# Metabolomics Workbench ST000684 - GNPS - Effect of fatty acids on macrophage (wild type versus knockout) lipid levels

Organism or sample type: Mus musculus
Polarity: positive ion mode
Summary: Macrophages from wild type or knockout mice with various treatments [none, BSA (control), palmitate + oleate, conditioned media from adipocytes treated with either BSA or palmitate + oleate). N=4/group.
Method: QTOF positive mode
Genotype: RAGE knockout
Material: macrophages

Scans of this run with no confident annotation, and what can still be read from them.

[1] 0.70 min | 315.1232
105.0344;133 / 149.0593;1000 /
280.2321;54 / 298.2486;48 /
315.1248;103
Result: [M+H]+ of C18H18O5, probably Diethylene glycol dibenzoate, O=C(OCCOCCOC(=O)c1ccccc1)c1ccccc1. Likely class: Benzene and substituted derivatives.
Peak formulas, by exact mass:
  315.1248: C18H19O5+ precursor
  149.0593: C9H9O2+ (*CCOC(=O)c1ccccc1)
  105.0344: C7H5O+ benzoyl
Ranked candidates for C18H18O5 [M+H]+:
  Diethylene glycol dibenzoate, O=C(OCCOCCOC(=O)c1ccccc1)c1ccccc1 88%
  none of these 12%

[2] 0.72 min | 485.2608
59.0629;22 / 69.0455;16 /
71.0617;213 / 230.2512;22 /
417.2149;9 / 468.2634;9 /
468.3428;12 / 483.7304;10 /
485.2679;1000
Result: By mass alone: 71.0617 C3H7N2+, 69.0455 C3H5N2+.

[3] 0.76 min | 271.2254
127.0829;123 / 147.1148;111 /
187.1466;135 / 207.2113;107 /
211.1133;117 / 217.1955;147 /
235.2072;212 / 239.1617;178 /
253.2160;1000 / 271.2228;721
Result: Ranked ion formulas (unconfirmed): C16H31O3+ 0.87. Under C16H31O3+: fragments: 253.2160 C16H29O2+, 235.2072 C16H27O+, 217.1955 C16H25+, 207.2113 C15H27+. Precursor loses H2O to 253.2160.

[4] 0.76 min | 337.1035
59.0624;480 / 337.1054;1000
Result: The ion is C18H18NaO5+. This ion alone may not settle the call.

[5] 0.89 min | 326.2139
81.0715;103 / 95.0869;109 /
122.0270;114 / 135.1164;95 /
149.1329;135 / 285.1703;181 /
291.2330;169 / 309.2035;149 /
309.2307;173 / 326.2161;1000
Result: By mass alone: 149.1329 C11H17+.

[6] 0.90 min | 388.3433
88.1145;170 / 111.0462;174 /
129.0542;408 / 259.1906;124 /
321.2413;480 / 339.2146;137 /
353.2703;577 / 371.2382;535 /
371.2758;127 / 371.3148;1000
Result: Ion formula probably C22H46NO4+.

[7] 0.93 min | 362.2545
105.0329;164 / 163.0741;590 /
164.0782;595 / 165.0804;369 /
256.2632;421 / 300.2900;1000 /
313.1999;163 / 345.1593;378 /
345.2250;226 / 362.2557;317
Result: Ion formula probably C18H36NO6+. The call may need more than this one scan.

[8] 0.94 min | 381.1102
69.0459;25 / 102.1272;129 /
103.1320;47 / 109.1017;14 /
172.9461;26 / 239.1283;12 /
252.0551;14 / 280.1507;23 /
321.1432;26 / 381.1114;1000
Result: Ion formula probably C20H22KO5+. This ion alone may not settle the call.
